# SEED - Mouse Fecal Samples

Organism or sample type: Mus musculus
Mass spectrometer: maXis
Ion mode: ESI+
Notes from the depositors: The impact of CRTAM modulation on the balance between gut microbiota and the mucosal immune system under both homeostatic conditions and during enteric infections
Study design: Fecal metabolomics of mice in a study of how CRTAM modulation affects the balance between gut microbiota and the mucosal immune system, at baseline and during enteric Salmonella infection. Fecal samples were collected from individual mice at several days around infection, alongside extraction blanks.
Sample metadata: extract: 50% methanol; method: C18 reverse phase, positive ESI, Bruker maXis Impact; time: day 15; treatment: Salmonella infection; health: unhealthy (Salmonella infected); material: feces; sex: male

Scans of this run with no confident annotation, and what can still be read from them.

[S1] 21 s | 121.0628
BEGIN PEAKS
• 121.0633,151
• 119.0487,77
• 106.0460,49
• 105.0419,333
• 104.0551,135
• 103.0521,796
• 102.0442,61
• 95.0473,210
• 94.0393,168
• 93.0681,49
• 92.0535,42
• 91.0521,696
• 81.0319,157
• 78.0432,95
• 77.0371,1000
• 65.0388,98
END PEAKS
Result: Mass differences fit H2O to 103.0521, CH2O to 91.0521. By mass alone: 65.0388 C5H5+. Formula candidates: C6H10NaO+ 0.10.

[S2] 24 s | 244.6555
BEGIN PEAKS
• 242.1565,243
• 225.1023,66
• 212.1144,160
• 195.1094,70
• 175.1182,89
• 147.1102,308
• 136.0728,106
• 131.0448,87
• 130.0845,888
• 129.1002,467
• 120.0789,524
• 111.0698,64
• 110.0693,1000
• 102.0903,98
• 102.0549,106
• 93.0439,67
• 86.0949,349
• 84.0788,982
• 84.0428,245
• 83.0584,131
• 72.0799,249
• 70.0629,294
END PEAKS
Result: No confident match or formula.

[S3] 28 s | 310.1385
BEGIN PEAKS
• 292.1259,135 C14H18N3O4+ loss of H2O
• 247.1065,104 C13H15N2O3+ loss of CH5NO2
• 246.1220,50 C13H16N3O2+ loss of CH2O2 + H2O
• 214.1211,42
• 213.1216,346 C10H17N2O3+ loss of C4H3NO2
• 202.0834,121 C12H12NO2+
• 182.0799,203 C9H12NO3+
• 175.1146,51
• 165.0532,466 C9H9O3+
• 147.0430,113 C9H7O2+
• 137.0755,99
• 136.0736,1000 C8H10NO+
• 129.0997,73 C6H13N2O+
• 123.0420,147 C7H7O2+
• 119.0469,101
• 116.0697,132 C5H10NO2+
• 110.0693,137 C5H8N3+
• 107.0450,44 C2H7N2O3+
• 91.0529,92 C7H7+
• 84.0428,343 C4H6NO+
• 83.0599,92 C4H7N2+
• 70.0639,96 C4H8N+
END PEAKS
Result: [M+H]+ of C14H19N3O5; a weak lead is Gln-Tyr, NC(=O)CCC(N)C(=O)NC(Cc1ccc(O)cc1)C(=O)O or something close to it. Likely class: Carboxylic acids and derivatives. Estimated probability 0.62.
Possible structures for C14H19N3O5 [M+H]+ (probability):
- Gln-Tyr, NC(=O)CCC(N)C(=O)NC(Cc1ccc(O)cc1)C(=O)O, p=62%
- something else, p=38%

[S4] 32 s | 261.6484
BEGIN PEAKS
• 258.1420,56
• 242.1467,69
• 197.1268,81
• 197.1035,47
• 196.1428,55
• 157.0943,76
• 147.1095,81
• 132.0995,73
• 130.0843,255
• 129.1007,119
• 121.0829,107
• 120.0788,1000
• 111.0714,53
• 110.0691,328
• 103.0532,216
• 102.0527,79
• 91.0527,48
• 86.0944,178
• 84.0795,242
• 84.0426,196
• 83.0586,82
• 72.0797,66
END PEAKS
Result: Unknown.

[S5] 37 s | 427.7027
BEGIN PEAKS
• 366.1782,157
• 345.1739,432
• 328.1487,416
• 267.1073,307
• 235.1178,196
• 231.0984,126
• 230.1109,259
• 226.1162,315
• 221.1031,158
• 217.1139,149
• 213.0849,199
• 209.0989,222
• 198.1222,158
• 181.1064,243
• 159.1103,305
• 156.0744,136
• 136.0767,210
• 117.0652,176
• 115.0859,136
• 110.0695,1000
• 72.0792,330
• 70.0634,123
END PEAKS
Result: By mass alone: 115.0859 C5H11N2O+, 72.0792 C4H10N+, 70.0634 C4H8N+.

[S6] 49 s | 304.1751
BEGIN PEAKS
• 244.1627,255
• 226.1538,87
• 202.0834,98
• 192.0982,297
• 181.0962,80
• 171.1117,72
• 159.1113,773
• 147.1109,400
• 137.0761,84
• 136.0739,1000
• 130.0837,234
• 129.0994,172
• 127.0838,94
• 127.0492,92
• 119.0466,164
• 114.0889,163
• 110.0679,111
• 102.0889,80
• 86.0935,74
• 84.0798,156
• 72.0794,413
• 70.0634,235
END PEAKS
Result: By mass alone: 84.0798 C5H10N+, 72.0794 C4H10N+, 70.0634 C4H8N+. Possible markers: 84.0798 (lysine or pipecolate immonium), 70.0634 (proline immonium).

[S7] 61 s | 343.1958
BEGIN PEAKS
• 327.1175,474
• 309.1417,669
• 285.1134,95
• 284.1145,264
• 267.1326,308 C13H19N2O4+ loss of C2H8N2O
• 259.1154,137 C13H15N4O2+ loss of C2H12O3
• 242.0919,107
• 240.1408,102
• 239.1355,756 C12H19N2O3+
• 229.1532,422 C11H21N2O3+
• 220.1428,94 C12H18N3O+
• 195.0746,133 C9H11N2O3+
• 136.0731,1000
• 132.0420,161
• 130.0828,97
• 129.0998,105 C6H13N2O+
• 125.0686,178 C6H9N2O+
• 119.0476,150 C8H7O+
• 91.0508,106 C2H7N2O2+
• 87.0528,109 C3H7N2O+
• 86.0942,164 C5H12N+
• 70.0649,258 C4H8N+
END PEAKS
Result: Ion formula probably C15H27N4O5+. This spectrum alone may not be enough to confirm it. Estimated probability 0.54.

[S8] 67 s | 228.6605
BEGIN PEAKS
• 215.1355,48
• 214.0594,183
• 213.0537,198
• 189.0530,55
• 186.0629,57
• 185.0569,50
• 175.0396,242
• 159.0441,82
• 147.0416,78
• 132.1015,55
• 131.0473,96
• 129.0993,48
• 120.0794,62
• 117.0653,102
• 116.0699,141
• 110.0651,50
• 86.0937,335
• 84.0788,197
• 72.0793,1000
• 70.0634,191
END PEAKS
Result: No annotation.

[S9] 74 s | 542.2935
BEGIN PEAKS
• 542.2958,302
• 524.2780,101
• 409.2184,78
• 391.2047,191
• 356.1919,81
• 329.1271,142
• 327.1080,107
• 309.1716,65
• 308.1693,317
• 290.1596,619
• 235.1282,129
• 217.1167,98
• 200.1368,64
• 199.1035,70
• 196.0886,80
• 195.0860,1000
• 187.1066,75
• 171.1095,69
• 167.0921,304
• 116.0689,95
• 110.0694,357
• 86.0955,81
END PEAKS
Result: Mass differences fit H2O to 524.2780. By mass alone: 116.0689 C5H10NO2+, 86.0955 C5H12N+.

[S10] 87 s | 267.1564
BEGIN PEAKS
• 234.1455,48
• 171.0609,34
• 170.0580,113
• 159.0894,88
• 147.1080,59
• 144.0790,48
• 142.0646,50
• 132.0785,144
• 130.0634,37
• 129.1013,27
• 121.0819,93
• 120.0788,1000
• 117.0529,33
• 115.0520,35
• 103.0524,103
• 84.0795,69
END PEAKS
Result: By mass alone: 142.0646 C10H8N+, 84.0795 C5H10N+.

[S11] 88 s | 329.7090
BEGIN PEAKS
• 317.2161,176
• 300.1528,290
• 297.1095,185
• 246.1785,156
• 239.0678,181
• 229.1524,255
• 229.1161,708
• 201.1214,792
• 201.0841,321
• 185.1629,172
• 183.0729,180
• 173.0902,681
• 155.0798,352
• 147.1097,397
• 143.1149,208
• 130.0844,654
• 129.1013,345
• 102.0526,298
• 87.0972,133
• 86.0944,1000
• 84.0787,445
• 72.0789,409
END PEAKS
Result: By mass alone: 102.0526 C4H8NO2+, 86.0944 C5H12N+, 84.0787 C5H10N+, 72.0789 C4H10N+. Possible markers: 86.0944 (leucine or isoleucine immonium), 84.0787 (lysine or pipecolate immonium).

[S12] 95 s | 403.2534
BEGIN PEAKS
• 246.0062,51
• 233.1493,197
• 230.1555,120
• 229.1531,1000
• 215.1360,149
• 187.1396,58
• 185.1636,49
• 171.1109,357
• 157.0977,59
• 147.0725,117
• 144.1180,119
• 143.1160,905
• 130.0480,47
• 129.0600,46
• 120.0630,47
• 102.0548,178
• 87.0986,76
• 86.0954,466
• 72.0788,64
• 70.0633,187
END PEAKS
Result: By mass alone: 102.0548 C4H8NO2+, 86.0954 C5H12N+, 72.0788 C4H10N+, 70.0633 C4H8N+. Possible markers: 86.0954 (leucine or isoleucine immonium), 70.0633 (proline immonium).

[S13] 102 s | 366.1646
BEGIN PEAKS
• 277.1156,221 C14H17N2O4+ loss of C3H7NO2
• 232.1131,66
• 231.1095,166 C13H15N2O2+
• 201.0818,123
• 174.0925,114
• 173.0901,981 C7H13N2O3+
• 166.0854,478 C9H12NO2+
• 156.0786,85 C11H10N+
• 155.0797,258 C7H11N2O2+
• 149.0562,54
• 136.0729,55 C8H10NO+
• 128.0719,64
• 121.0792,72
• 120.0792,944
• 103.0536,93
• 102.0529,1000 C4H8NO2+
• 84.0426,271 C4H6NO+
END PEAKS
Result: [M+H]+ of C17H23N3O6; a weak lead is Glu-Ala-Phe, CC(NC(=O)C(N)CCC(=O)O)C(=O)NC(Cc1ccccc1)C(=O)O or something close to it. Estimated probability 0.53.
Possible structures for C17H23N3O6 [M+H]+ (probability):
- Glu-Ala-Phe, CC(NC(=O)C(N)CCC(=O)O)C(=O)NC(Cc1ccccc1)C(=O)O, p=19%
- Ala-Glu-Phe, CC(N)C(=O)NC(CCC(=O)O)C(=O)NC(Cc1ccccc1)C(=O)O, p=9%
- something else, p=72%

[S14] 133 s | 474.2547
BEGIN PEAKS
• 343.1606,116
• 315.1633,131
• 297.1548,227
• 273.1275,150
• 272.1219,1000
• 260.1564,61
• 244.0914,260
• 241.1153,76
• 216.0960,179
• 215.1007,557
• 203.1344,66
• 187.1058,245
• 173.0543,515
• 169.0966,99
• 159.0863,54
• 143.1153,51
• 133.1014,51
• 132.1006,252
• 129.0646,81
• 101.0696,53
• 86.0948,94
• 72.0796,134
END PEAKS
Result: By mass alone: 101.0696 C4H9N2O+, 86.0948 C5H12N+, 72.0796 C4H10N+.

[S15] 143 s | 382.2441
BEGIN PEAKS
• 336.1609,51
• 269.1159,52
• 252.1542,71
• 251.1507,154 C17H19N2+
• 224.1550,55
• 223.1523,411 C11H19N4O+
• 203.1167,57 C12H15N2O+
• 201.1224,57 C9H17N2O3+
• 178.1322,227 C10H16N3+
• 153.0572,51
• 136.0742,83 C8H10NO+
• 129.1000,65 C6H13N2O+
• 120.0789,127
• 111.0690,91
• 110.0690,1000 C5H8N3+
• 84.0792,78 C5H10N+
END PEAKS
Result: [M+H]+ of C18H31N5O4; a weak lead is CCC(C)C(NC(=O)C(NC(=O)C(N)Cc1cnc[nH]1)C(C)CC)C(=O)O or something close to it. Likely class: Polypeptides. Estimated probability 0.52.
Possible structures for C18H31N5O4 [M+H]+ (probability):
- CC(C)CC(NC(=O)C(CC(C)C)NC(=O)C(N)Cc1cnc[nH]1)C(=O)O, p=16%
- CCC(C)C(NC(=O)C(CC(C)C)NC(=O)C(N)Cc1cnc[nH]1)C(=O)O, p=8%
- CCC(C)C(NC(=O)C(NC(=O)C(N)Cc1cnc[nH]1)C(C)CC)C(=O)O, p=8%
- CCC(C)C(NC(=O)C(N)Cc1cnc[nH]1)C(=O)NC(CC(C)C)C(=O)O, p=6%
- something else, p=62%

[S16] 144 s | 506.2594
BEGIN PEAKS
• 506.2567,140 C24H36N5O7+ (precursor)
• 489.2345,76 C24H33N4O7+ loss of NH3
• 409.2133,61
• 391.1962,131 C19H27N4O5+
• 389.1779,154 C19H25N4O5+
• 371.1746,61 C17H27N2O7+
• 292.1282,64 C14H18N3O4+
• 281.1476,99 C14H21N2O4+
• 264.1347,125 C18H18NO+
• 247.1060,236 C13H15N2O3+
• 246.1207,103 C13H16N3O2+
• 227.1194,149
• 226.1168,1000 C10H16N3O3+
• 202.0854,91 C12H12NO2+
• 198.1224,621 C9H16N3O2+
• 157.0593,82 C6H9N2O3+
• 136.0733,402 C8H10NO+
• 129.0660,76 C5H9N2O2+
• 118.0845,139 C5H12NO2+
• 115.0852,233 C5H11N2O+
• 101.0679,60
• 70.0635,186 C4H8N+
END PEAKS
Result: Likely formula C24H35N5O7 ([M+H]+, ion C24H36N5O7+). Estimated probability 0.72.
Possible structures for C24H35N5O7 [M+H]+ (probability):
- CC(C)C(NC(=O)C(Cc1ccc(O)cc1)NC(=O)C(CCC(N)=O)NC(=O)C1CCCN1)C(=O)O (in silico), p=6%
- CCCC(NC(=O)C(Cc1ccc(O)cc1)NC(=O)C(CCC(N)=O)NC(=O)C1CCCN1)C(=O)O (in silico), p=5%
- something else, p=89%

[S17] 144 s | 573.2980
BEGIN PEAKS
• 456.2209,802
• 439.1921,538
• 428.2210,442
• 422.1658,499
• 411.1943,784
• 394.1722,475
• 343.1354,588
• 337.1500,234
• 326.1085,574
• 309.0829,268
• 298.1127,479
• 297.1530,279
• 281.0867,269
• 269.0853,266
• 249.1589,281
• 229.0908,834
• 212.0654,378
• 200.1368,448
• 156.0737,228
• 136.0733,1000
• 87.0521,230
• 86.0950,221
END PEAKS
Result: By mass alone: 86.0950 C5H12N+. Possible markers: 86.0950 (leucine or isoleucine immonium).

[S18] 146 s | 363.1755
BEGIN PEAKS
• 294.1788,206
• 257.1377,326 C14H17N4O+
• 251.1043,112
• 249.0969,435 C11H13N4O3+
• 239.1024,124
• 222.1022,118
• 221.1011,466 C10H13N4O2+
• 220.1149,137
• 217.1169,146
• 201.1228,196 C9H17N2O3+
• 176.0785,131
• 159.0726,117
• 147.1108,209 C6H15N2O2+
• 143.0424,204
• 141.0645,148 C6H9N2O2+
• 130.0835,135
• 129.1014,212 C6H13N2O+
• 120.0787,334
• 110.0693,1000 C5H8N3+
• 86.0941,302 C5H12N+
• 84.0797,156 C5H10N+
• 84.0428,182 C4H6NO+
END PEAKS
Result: Likely Thyrotropin releasing hormone, NC(=O)C1CCCN1C(=O)C(Cc1cnc[nH]1)NC(=O)C1CCC(=O)N1 or a close isomer (C16H22N6O4, [M+H]+). Likely class: Polypeptides. Estimated probability 0.74.
Possible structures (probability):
- Thyrotropin releasing hormone, NC(=O)C1CCCN1C(=O)C(Cc1cnc[nH]1)NC(=O)C1CCC(=O)N1 as [M+H]+, p=74%
- NC(=O)CCC(N)C(=O)NC(Cc1cnc[nH]1)C(=O)N1CCCC1C(=O)O as [M+H-H2O]+, p=3%
- something else, p=23%

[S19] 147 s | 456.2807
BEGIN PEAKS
• 230.1573,83
• 229.1528,1000 C11H21N2O3+
• 228.1337,62
• 215.1372,32
• 213.0861,67 C9H13N2O4+
• 211.1067,56 C10H15N2O3+
• 209.0895,61 C10H13N2O3+
• 200.1372,31
• 199.1766,35
• 194.0790,104 C10H12NO3+
• 183.1457,54
• 183.1105,30
• 181.0991,50 C14H13+
• 173.1275,50 C8H17N2O2+
• 155.0814,55 C7H11N2O2+
• 152.0675,49
• 136.0739,84 C8H10NO+
• 132.0995,66
• 117.0999,118
• 86.0936,53
• 72.0787,87 C4H10N+
• 70.0632,124 C4H8N+
END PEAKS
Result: The ion is C21H38N5O6+. A better scan would help confirm this. Estimated probability 0.98.

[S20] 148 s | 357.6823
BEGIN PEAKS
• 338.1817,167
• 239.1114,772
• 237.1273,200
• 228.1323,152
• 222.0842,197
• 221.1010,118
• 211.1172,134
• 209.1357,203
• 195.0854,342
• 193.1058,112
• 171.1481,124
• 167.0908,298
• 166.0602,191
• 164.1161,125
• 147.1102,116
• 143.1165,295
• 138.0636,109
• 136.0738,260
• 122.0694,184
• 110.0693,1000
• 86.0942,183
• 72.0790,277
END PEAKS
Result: By mass alone: 147.1102 C6H15N2O2+, 86.0942 C5H12N+, 72.0790 C4H10N+. Possible markers: 86.0942 (leucine or isoleucine immonium).

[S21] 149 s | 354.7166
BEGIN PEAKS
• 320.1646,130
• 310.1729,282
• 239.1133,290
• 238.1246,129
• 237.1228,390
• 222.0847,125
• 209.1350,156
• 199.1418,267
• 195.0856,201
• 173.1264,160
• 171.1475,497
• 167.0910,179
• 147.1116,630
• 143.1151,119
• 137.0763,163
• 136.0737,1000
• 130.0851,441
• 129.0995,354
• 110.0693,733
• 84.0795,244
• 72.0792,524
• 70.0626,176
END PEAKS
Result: By mass alone: 84.0795 C5H10N+, 72.0792 C4H10N+. Possible markers: 84.0795 (lysine or pipecolate immonium).

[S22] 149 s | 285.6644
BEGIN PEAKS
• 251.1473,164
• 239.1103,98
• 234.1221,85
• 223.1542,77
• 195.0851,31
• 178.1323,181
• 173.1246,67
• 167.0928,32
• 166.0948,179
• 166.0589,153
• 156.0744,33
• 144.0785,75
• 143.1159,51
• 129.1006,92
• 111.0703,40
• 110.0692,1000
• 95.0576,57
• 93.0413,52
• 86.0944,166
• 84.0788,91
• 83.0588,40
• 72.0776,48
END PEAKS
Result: By mass alone: 84.0788 C5H10N+.
